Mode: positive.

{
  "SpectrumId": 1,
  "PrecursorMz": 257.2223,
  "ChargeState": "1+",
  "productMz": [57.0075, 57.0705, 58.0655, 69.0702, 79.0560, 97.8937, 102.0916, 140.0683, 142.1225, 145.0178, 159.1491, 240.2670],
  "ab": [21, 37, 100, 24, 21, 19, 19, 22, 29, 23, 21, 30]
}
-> C14H29N2O2+; most likely C14H28N2O2 as [M+H]+. No structure assigned. RT 2.3 min.
Annotated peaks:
  159.1491 C8H19N2O+ (C6H10O lost)
  142.1225 C8H16NO+ (C6H13NO lost)
  102.0916 C5H12NO+ (C9H17NO lost)
  69.0702 C5H9+ (C9H20N2O2 lost)
  58.0655 C3H8N+ (C11H21NO2 lost)
  57.0705 C4H9+

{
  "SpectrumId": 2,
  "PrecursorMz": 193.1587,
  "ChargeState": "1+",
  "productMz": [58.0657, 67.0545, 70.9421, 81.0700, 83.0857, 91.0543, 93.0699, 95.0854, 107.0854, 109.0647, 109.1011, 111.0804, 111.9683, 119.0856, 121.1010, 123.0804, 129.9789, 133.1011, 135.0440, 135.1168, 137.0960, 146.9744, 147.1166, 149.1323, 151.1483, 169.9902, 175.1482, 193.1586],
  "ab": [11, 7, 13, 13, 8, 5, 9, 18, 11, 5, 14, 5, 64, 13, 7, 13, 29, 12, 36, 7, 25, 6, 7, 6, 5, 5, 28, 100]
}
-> Composition C13H21O+; not identified further. May be an in-source fragment. RT 2.3 min.
Annotated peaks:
  193.1586 precursor
  175.1482 C13H19+ (H2O lost)
  151.1483 C11H19+ (C2H2O lost)
  149.1323 C11H17+ (C2H4O lost)
  147.1166 C11H15+ (C2H6O lost)
  137.0960 C9H13O+ (C4H8 lost)
  135.1168 C10H15+ (C3H6O lost)
  133.1011 C10H13+ (C3H8O lost)
  123.0804 C8H11O+ (C5H10 lost)
  121.1010 C9H13+ (C4H8O lost)
  119.0856 C9H11+ (C4H10O lost)
  111.0804 C7H11O+ (C6H10 lost)
  109.1011 C8H13+ (C5H8O lost)
  109.0647 C7H9O+ (C6H12 lost)
  107.0854 C8H11+ (C5H10O lost)
  95.0854 C7H11+ (C6H10O lost)
  93.0699 C7H9+ (C6H12O lost)
  91.0543 C7H7+ (C6H14O lost)
  83.0857 C6H11+ (C7H10O lost)
  81.0700 C6H9+ (C7H12O lost)
  67.0545 C5H7+ (C8H14O lost)

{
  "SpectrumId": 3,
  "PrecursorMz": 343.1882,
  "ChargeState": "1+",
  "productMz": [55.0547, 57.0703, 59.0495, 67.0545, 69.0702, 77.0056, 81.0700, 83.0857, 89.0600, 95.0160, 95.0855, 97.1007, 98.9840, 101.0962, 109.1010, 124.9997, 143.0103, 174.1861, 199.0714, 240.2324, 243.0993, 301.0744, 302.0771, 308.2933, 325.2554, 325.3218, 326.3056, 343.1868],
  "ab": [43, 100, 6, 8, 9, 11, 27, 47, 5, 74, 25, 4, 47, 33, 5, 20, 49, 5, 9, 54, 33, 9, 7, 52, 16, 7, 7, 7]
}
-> Best ion formula, uncertain: C14H32O7P+. RT 2.3 min.
Annotated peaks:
  343.1868 precursor
  243.0993 C8H20O6P+ (C6H12O lost)
  143.0103 C2H8O5P+
  124.9997 C2H6O4P+
  109.1010 C8H13+
  101.0962 C6H13O+
  98.9840 H4O4P+
  97.1007 C7H13+
  95.0855 C7H11+
  89.0600 C4H9O2+
  83.0857 C6H11+
  81.0700 C6H9+
  69.0702 C5H9+
  67.0545 C5H7+
  59.0495 C3H7O+
  57.0703 C4H9+
  55.0547 C4H7+
Candidates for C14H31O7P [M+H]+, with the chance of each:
  bis(2-butoxyethyl) 2-hydroxyethyl phosphate, CCCCOCCOP(=O)(OCCO)OCCOCCCC: 0.30
  CCCCOCCOCCOP(=O)(O)OCCOCCCC (in silico): 0.03
  something else: 0.67

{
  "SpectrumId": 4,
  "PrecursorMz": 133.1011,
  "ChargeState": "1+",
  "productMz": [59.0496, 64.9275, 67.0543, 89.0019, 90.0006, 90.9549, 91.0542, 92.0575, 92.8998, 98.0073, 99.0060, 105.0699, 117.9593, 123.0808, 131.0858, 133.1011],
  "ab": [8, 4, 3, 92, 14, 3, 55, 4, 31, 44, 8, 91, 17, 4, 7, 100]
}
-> Composition C10H13+; not identified further. RT 2.3 min.

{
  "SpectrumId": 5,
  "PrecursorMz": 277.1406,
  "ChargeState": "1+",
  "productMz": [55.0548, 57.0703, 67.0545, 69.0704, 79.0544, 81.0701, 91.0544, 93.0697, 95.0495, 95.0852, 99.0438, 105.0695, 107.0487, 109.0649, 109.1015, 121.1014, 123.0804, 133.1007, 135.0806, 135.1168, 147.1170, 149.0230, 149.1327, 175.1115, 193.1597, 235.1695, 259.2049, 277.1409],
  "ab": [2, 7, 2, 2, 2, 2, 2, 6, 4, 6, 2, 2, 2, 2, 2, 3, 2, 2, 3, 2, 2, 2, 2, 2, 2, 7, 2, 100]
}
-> C14H22NaO4+; most likely C14H22O4 as [M+Na]+. No structure assigned. This ion alone may not settle the call. RT 2.3 min.
Annotated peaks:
  277.1409 precursor
  175.1115 C12H15O+ (C2H7NaO3 lost)
  149.1327 C11H17+ (C3H5NaO4 lost)
  147.1170 C11H15+ (C3H7NaO4 lost)
  135.1168 C10H15+ (C4H7NaO4 lost)
  135.0806 C9H11O+ (C5H11NaO3 lost)
  133.1007 C10H13+ (C4H9NaO4 lost)
  123.0804 C8H11O+ (C6H11NaO3 lost)
  121.1014 C9H13+ (C5H9NaO4 lost)
  109.1015 C8H13+ (C6H9NaO4 lost)
  109.0649 C7H9O+ (C7H13NaO3 lost)
  107.0487 C7H7O+ (C7H15NaO3 lost)
  105.0695 C8H9+ (C6H13NaO4 lost)
  99.0438 C5H7O2+ (C9H15NaO2 lost)
  95.0852 C7H11+ (C7H11NaO4 lost)
  95.0495 C6H7O+ (C8H15NaO3 lost)
  93.0697 C7H9+ (C7H13NaO4 lost)
  91.0544 C7H7+ (C7H15NaO4 lost)
  81.0701 C6H9+ (C8H13NaO4 lost)
  79.0544 C6H7+ (C8H15NaO4 lost)
  69.0704 C5H9+
  67.0545 C5H7+
  57.0703 C4H9+
  55.0548 C4H7+

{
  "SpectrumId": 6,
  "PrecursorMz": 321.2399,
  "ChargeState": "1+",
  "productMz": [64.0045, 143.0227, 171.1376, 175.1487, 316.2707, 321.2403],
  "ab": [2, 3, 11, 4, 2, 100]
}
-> Best ion formula, uncertain: C18H34NaO3+. RT 2.3 min.
Annotated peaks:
  321.2403 precursor
  175.1487 C13H19+ (C5H15NaO3 lost)
  171.1376 C10H19O2+ (C8H15NaO lost)

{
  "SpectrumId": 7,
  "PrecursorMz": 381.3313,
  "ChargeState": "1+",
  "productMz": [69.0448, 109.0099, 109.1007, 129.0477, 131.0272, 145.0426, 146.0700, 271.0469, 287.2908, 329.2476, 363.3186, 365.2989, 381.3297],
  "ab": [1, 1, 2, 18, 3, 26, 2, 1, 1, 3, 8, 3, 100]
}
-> No formula scored well. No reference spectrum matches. RT 2.3 min.

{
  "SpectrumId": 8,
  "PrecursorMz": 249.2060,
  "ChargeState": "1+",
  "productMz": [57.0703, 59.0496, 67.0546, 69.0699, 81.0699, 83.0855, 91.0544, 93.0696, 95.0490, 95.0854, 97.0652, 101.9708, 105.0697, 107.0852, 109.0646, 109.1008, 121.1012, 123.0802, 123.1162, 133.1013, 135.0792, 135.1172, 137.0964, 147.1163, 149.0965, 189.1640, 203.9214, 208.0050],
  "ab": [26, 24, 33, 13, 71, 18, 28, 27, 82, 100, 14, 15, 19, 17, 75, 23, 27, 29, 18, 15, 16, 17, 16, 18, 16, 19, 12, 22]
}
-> Best ion formula, uncertain: C13H29O4+. RT 2.4 min.
Annotated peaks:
  147.1163 C11H15+ (C2H14O4 lost)
  135.1172 C10H15+ (C3H14O4 lost)
  133.1013 C10H13+ (C3H16O4 lost)
  123.1162 C9H15+ (C4H14O4 lost)
  123.0802 C8H11O+ (C5H18O3 lost)
  121.1012 C9H13+ (C4H16O4 lost)
  109.1008 C8H13+ (C5H16O4 lost)
  109.0646 C7H9O+ (C6H20O3 lost)
  107.0852 C8H11+ (C5H18O4 lost)
  105.0697 C8H9+ (C5H20O4 lost)
  97.0652 C6H9O+ (C7H20O3 lost)
  95.0854 C7H11+ (C6H18O4 lost)
  95.0490 C6H7O+ (C7H22O3 lost)
  93.0696 C7H9+ (C6H20O4 lost)
  91.0544 C7H7+ (C6H22O4 lost)
  83.0855 C6H11+ (C7H18O4 lost)
  81.0699 C6H9+ (C7H20O4 lost)
  69.0699 C5H9+ (C8H20O4 lost)
  67.0546 C5H7+ (C8H22O4 lost)
  59.0496 C3H7O+ (C10H22O3 lost)
  57.0703 C4H9+ (C9H20O4 lost)

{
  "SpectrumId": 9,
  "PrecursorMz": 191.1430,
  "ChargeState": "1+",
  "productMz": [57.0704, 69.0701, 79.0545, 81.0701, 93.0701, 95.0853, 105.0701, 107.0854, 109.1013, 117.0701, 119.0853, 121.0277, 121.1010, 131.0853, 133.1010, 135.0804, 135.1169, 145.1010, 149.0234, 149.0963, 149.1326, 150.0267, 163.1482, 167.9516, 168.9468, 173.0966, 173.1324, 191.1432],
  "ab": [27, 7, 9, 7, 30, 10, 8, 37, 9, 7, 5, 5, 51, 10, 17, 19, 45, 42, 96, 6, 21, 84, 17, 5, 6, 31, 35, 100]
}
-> Composition C13H19O+; not identified further. RT 2.4 min.
Annotated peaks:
  191.1432 precursor
  173.1324 C13H17+ (H2O lost)
  163.1482 C12H19+ (CO lost)
  149.1326 C11H17+ (C2H2O lost)
  149.0963 C10H13O+ (C3H6 lost)
  145.1010 C11H13+ (C2H6O lost)
  135.1169 C10H15+ (C3H4O lost)
  135.0804 C9H11O+ (C4H8 lost)
  133.1010 C10H13+ (C3H6O lost)
  131.0853 C10H11+ (C3H8O lost)
  121.1010 C9H13+ (C4H6O lost)
  119.0853 C9H11+ (C4H8O lost)
  117.0701 C9H9+ (C4H10O lost)
  109.1013 C8H13+ (C5H6O lost)
  107.0854 C8H11+ (C5H8O lost)
  105.0701 C8H9+ (C5H10O lost)
  95.0853 C7H11+ (C6H8O lost)
  93.0701 C7H9+ (C6H10O lost)
  81.0701 C6H9+ (C7H10O lost)
  79.0545 C6H7+ (C7H12O lost)
  69.0701 C5H9+ (C8H10O lost)
  57.0704 C4H9+ (C9H10O lost)

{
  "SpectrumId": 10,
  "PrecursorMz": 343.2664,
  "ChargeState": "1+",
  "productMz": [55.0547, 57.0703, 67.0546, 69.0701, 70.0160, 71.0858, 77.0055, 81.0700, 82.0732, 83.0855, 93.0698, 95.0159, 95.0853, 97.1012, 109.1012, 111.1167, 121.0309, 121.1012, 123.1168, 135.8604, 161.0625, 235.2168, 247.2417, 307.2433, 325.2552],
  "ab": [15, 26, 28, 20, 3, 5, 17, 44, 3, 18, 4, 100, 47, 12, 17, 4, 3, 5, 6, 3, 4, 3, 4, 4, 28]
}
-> Best ion formula, uncertain: C20H39O2S+. RT 2.4 min.
Annotated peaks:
  325.2552 C20H37OS+ (H2O lost)
  123.1168 C9H15+
  121.1012 C9H13+
  109.1012 C8H13+
  97.1012 C7H13+
  95.0853 C7H11+
  95.0159 C2H7O2S+
  93.0698 C7H9+
  83.0855 C6H11+
  81.0700 C6H9+
  77.0055 C2H5OS+
  71.0858 C5H11+
  69.0701 C5H9+
  67.0546 C5H7+
  57.0703 C4H9+
  55.0547 C4H7+
Candidates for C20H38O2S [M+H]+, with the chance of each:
  CCCCCC=CCC=CCCCCCCCCS(=O)CCO (in silico): 0.16
  something else: 0.84

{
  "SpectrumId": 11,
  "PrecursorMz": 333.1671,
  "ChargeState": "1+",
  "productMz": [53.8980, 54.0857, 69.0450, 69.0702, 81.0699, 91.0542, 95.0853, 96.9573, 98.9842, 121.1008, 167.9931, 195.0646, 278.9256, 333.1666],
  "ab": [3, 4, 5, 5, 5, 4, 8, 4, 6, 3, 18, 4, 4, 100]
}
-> No formula scored well. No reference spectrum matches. RT 2.4 min.

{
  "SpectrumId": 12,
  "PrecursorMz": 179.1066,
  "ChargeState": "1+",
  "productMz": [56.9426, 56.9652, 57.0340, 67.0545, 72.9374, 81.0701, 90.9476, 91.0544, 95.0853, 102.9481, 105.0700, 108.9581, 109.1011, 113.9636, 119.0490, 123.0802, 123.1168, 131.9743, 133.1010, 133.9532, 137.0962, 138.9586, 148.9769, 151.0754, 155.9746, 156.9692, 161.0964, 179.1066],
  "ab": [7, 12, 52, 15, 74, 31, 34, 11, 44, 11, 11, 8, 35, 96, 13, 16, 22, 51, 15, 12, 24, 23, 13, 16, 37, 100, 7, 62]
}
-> C11H15O2+; most likely C11H14O2 as [M+H]+. No structure assigned. RT 2.4 min.

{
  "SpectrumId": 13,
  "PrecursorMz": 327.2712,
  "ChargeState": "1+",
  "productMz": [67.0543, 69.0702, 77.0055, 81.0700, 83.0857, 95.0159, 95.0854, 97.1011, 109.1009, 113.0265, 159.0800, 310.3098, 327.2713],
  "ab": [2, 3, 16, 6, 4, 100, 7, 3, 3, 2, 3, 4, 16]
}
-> No formula scored well. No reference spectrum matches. RT 2.4 min.

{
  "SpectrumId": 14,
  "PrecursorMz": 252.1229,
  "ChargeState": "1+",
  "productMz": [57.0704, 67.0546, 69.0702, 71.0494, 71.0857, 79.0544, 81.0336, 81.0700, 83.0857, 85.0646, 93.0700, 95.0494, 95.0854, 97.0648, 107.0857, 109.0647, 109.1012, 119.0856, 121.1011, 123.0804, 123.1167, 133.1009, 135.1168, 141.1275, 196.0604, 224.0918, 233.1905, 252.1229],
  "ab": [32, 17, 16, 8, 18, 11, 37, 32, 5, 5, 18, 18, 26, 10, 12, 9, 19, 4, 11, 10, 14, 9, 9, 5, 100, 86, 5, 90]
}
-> C13H18NO4+; most likely C13H17NO4 as [M+H]+. No structure assigned. Likely class: Pyridines and derivatives. RT 2.4 min.
Annotated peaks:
  252.1229 precursor
  224.0918 C11H14NO4+ (C2H4 lost)
  196.0604 C9H10NO4+ (C4H8 lost)
  135.1168 C10H15+ (C3H3NO4 lost)
  133.1009 C10H13+ (C3H5NO4 lost)
  123.1167 C9H15+ (C4H3NO4 lost)
  123.0804 C8H11O+ (C5H7NO3 lost)
  121.1011 C9H13+ (C4H5NO4 lost)
  119.0856 C9H11+ (C4H7NO4 lost)
  109.1012 C8H13+ (C5H5NO4 lost)
  109.0647 C7H9O+ (C6H9NO3 lost)
  107.0857 C8H11+ (C5H7NO4 lost)
  97.0648 C6H9O+ (C7H9NO3 lost)
  95.0854 C7H11+ (C6H7NO4 lost)
  95.0494 C6H7O+ (C7H11NO3 lost)
  93.0700 C7H9+ (C6H9NO4 lost)
  85.0646 C5H9O+ (C8H9NO3 lost)
  83.0857 C6H11+ (C7H7NO4 lost)
  81.0700 C6H9+ (C7H9NO4 lost)
  81.0336 C5H5O+ (C8H13NO3 lost)
  79.0544 C6H7+ (C7H11NO4 lost)
  71.0857 C5H11+ (C8H7NO4 lost)
  71.0494 C4H7O+ (C9H11NO3 lost)
  69.0702 C5H9+ (C8H9NO4 lost)
  67.0546 C5H7+ (C8H11NO4 lost)
  57.0704 C4H9+ (C9H9NO4 lost)
Candidates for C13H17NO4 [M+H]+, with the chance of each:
  CCOC(=O)c1cc(C(=O)OCC)c(C)nc1C: 0.48
  diethyl 2-ethylpyridine-3,5-dicarboxylate, CCOC(=O)c1cnc(CC)c(C(=O)OCC)c1: 0.07
  something else: 0.45

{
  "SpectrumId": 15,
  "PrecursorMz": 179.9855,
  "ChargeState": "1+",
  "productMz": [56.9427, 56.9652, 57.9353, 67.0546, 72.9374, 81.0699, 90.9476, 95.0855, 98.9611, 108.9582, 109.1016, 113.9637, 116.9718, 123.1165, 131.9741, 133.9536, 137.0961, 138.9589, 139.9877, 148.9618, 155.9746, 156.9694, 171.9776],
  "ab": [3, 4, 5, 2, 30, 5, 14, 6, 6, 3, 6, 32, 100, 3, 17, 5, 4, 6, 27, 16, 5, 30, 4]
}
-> Probably not a sample metabolite as such: iron adduct ion, FeC5H6N3O+. RT 2.4 min.

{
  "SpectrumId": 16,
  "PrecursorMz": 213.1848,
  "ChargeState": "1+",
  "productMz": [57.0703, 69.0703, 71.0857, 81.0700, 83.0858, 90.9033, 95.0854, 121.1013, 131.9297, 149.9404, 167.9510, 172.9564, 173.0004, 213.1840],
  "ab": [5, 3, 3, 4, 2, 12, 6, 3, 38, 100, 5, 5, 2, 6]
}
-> Likely inorganic or metal-containing ion. RT 2.4 min.

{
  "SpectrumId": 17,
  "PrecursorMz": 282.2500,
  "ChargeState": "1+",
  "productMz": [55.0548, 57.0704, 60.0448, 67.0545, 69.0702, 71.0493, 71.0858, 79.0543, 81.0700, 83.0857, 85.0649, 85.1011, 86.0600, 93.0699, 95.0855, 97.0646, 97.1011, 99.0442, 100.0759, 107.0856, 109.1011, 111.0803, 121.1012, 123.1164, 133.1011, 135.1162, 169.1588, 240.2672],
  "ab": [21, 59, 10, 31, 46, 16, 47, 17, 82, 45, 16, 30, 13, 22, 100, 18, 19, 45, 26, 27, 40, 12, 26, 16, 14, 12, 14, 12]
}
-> No formula scored well. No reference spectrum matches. RT 2.4 min.

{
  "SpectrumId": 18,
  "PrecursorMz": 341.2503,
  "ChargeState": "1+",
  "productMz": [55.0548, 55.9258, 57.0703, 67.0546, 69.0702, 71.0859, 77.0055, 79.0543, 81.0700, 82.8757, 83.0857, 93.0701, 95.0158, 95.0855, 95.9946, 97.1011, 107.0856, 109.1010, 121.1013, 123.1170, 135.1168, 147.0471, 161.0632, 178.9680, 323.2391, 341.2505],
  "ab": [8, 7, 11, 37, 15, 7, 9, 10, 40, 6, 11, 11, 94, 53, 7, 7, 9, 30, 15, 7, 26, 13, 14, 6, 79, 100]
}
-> Mass differences fit H2O to 323.2391. Candidate ion formulas, none certain: C20H37O2S+ (100% of fragment height). If C20H37O2S+: main product ions: 323.2391 C20H35OS+, 161.0632 C7H13O2S+, 147.0471 C6H11O2S+, 135.1168 C10H15+, 123.1170 C9H15+, 121.1013 C9H13+, 109.1010 C8H13+, 107.0856 C8H11+, 97.1011 C7H13+, 95.0855 C7H11+, 95.0158 C2H7O2S+, 93.0701 C7H9+, 83.0857 C6H11+, 81.0700 C6H9+, 79.0543 C6H7+, 77.0055 C2H5OS+, 71.0859 C5H11+, 69.0702 C5H9+, 67.0546 C5H7+, 57.0703 C4H9+, 55.0548 C4H7+. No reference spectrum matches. RT 2.4 min.

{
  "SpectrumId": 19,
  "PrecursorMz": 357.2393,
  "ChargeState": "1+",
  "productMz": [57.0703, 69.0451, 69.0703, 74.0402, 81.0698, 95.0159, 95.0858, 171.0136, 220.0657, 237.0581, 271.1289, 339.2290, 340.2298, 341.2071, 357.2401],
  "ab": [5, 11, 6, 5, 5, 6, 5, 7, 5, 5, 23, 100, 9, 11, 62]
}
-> Mass differences fit H2O to 339.2290. Candidate ion formulas, none certain: C18H33N2O5+ (67% of fragment height). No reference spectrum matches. RT 2.5 min.

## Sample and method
Instrument: Q Exactive
Run type: blank
Method: C18 positive mode Q Exactive
Data set: ONR Primary - Human-Plasma
Keywords: GNPS, metabolomics, sleep, humans
Accession: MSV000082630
